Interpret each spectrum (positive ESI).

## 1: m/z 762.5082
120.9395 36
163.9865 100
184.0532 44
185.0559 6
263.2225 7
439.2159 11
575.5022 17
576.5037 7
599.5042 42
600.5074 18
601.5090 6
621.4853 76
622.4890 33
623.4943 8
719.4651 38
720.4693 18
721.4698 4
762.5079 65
Neutral losses: C2H8NO4P to 621.4853. Probably PE 36:4, C41H74NO8P, as [M+Na]+. This ion alone may not settle the call. Estimated probability 0.85. Retention time: 9.3 min.

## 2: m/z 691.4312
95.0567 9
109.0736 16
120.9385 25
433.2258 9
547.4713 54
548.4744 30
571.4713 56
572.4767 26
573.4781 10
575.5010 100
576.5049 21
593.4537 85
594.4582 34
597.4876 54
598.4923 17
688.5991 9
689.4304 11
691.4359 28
Neutral losses: H3PO4 to 593.4537. The ion is C37H65NaO8P+. Retention time: 8.1 min.

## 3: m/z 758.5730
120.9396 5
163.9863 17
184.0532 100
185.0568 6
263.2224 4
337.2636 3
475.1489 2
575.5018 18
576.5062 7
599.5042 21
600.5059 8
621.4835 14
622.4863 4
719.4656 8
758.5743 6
Ranked ion formulas (unconfirmed): C42H81NO8P+ (81% of fragment height). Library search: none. Retention time: 9.3 min.

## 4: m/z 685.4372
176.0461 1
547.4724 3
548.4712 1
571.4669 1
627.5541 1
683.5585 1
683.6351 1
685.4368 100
Ion formula probably C42H63NaO4P+. This ion alone may not settle the call. Retention time: 8.4 min.

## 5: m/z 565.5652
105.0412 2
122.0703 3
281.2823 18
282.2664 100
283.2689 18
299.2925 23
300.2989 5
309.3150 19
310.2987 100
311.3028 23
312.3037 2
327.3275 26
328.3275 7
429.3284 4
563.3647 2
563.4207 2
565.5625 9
Ranked ion formulas (unconfirmed): C36H73N2O2+ (46% of fragment height). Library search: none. Retention time: 7.4 min.

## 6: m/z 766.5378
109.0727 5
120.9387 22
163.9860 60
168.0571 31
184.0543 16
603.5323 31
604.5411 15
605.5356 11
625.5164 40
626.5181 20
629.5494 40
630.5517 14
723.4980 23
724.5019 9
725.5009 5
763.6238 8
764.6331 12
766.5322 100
Neutral losses: C2H8NO4P to 625.5164. No formula scored well. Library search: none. Retention time: 7.1 min.

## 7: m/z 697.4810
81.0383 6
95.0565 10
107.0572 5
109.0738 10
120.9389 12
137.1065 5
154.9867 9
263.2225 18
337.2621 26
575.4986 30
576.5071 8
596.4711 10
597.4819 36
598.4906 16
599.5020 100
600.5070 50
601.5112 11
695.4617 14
Neutral losses: H3PO4 to 599.5020. C39H70O8P+; most likely C39H69O8P as [M+H]+. No structure assigned. Retention time: 9.1 min.

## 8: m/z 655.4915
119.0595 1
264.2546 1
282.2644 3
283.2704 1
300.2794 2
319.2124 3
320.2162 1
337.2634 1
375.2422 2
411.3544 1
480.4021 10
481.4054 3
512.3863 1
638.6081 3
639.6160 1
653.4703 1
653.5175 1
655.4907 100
Low-mass fragments fit 119.0595 C7H7N2+. No formula scored well. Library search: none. Retention time: 7.2 min.

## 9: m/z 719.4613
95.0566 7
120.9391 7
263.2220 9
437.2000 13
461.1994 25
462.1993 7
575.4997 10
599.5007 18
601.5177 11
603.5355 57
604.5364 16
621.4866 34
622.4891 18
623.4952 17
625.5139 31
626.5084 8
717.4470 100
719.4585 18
The ion is C39H69NaO8P+. Retention time: 8.2 min.

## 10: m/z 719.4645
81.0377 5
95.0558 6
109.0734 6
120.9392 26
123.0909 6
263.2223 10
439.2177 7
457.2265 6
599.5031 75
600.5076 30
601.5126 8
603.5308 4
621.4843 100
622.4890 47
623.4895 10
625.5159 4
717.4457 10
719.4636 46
Neutral losses: H3PO4 to 621.4843. Assigned ions: 621.4843 C39H66NaO4+, 599.5031 C37H68NaO4+. A weak lead: PA 36:4, C39H69O8P, [M+Na]+. Estimated probability 0.51. Retention time: 9.0 min.

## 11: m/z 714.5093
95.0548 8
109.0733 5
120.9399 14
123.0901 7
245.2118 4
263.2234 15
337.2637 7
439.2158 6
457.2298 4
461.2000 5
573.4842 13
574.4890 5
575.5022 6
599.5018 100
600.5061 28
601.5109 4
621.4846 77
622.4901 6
Probably PE 34:3, C39H72NO8P, as [M+H]+. A better scan would help confirm this. Estimated probability 0.72. Retention time: 9.2 min.

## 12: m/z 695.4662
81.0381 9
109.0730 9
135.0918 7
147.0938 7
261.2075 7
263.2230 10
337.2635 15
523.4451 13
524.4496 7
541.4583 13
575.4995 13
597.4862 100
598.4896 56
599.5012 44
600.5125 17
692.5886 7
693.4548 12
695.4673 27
Neutral losses: H3PO4 to 597.4862. Probably PA 34:2, C37H69O8P, as [M+Na]+. A better scan would help confirm this. Estimated probability 0.83. Retention time: 7.0 min.

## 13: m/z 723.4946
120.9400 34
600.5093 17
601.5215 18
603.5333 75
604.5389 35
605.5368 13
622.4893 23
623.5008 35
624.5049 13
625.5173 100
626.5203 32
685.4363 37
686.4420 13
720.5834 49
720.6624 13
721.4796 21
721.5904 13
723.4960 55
Neutral losses: H3PO4 to 625.5173. C39H73NaO8P+; most likely C39H73O8P as [M+Na]+. No structure assigned. Retention time: 7.9 min.

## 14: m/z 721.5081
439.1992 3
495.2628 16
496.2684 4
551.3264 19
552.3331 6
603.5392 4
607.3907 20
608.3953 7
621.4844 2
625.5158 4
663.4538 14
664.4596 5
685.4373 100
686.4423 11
Ion formula probably C44H70N2O4P+. This ion alone may not settle the call. Much of the strong signal is not assigned to this ion. Retention time: 8.5 min.

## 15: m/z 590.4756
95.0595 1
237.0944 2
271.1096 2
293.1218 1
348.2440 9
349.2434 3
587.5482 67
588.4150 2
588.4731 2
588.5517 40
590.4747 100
Ion formula probably C34H65NNaO5+. Much of the strong signal is not assigned to this ion. Retention time: 8.0 min.

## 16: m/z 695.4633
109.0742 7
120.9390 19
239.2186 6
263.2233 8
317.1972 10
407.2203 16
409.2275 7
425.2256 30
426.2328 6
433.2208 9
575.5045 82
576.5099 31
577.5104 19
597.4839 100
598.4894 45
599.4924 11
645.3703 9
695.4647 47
Neutral losses: H3PO4 to 597.4839. Probably PA 34:2, C37H69O8P, as [M+Na]+. Estimated probability 0.87. Retention time: 8.0 min.

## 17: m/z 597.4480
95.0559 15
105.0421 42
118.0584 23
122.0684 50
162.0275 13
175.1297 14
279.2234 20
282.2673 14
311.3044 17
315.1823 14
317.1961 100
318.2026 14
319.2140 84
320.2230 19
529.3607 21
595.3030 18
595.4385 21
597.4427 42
No formula scored well. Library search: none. Retention time: 7.2 min.

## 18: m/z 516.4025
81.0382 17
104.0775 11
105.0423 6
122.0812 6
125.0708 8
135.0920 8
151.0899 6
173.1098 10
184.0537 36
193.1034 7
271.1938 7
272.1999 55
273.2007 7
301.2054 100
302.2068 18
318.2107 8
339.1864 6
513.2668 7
Low-mass fragments fit 135.0920 C8H11N2+, 122.0812 C4H12NO3+. No formula scored well. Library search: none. Retention time: 7.0 min.

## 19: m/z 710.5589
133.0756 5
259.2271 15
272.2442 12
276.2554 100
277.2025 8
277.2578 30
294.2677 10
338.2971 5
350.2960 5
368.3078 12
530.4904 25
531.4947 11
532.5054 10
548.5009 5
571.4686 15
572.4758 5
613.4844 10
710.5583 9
Ion formula probably C41H76NO8+. A better scan would help confirm this. Retention time: 7.1 min.

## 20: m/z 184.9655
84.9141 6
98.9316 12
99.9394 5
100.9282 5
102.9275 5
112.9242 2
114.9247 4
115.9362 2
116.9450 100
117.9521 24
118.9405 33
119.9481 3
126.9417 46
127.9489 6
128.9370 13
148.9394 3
Likely inorganic or metal-containing ion. Estimated probability 0.80. Retention time: 9.4 min.

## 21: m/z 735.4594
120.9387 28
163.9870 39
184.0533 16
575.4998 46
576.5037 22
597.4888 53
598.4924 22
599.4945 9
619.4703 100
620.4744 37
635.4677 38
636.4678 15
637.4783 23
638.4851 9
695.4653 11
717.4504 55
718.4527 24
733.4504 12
Neutral losses: H3PO4 to 637.4783. Ion formula probably C39H69NaO9P+. A better scan would help confirm this. Retention time: 7.0 min.

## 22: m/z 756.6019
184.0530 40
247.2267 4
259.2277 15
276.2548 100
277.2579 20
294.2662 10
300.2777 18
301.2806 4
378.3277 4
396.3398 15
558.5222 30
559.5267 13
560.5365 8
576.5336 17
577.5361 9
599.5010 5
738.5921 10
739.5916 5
Neutral losses: H2O to 738.5921. Probably HexCer 37:2;O3, C43H81NO9, as [M+H]+. A better scan would help confirm this. Estimated probability 0.76. Retention time: 7.6 min.

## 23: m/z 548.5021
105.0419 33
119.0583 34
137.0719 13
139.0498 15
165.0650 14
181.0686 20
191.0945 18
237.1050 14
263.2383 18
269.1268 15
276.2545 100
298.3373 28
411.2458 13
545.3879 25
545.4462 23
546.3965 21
Low-mass fragments fit 139.0498 C6H7N2O2+. Ranked ion formulas (unconfirmed): C35H66NO3+ (39% of fragment height). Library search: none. Retention time: 7.7 min.

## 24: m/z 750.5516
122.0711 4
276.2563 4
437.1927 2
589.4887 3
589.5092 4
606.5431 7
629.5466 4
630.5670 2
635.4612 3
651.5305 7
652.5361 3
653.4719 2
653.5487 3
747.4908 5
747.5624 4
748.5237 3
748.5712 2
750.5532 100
C41H77NNaO9+; most likely C41H77NO9 as [M+Na]+. No structure assigned. A better scan would help confirm this. Estimated probability 0.74. Retention time: 7.2 min.

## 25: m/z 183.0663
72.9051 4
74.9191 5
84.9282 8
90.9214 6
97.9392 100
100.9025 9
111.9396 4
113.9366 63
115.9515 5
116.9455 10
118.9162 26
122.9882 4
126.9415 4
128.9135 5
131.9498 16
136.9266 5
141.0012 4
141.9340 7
Likely inorganic or metal-containing ion. Estimated probability 0.80. Retention time: 9.8 min.

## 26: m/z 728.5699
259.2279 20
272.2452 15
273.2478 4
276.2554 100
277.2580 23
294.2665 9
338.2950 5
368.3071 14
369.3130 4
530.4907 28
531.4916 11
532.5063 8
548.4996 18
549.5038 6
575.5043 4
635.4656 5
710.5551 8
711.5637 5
Ion formula probably C41H78NO9+. A better scan would help confirm this. Retention time: 7.2 min.

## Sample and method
Organism: Agaricus subrutilescens
Acquired on: impact HD
Material: mushroom fruiting body tissue
Setting: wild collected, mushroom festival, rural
Extract: methanol
Study: Mount Pisgah Mushrooms 2019 Samples
Tags: Mushrooms, Mount Pisgah
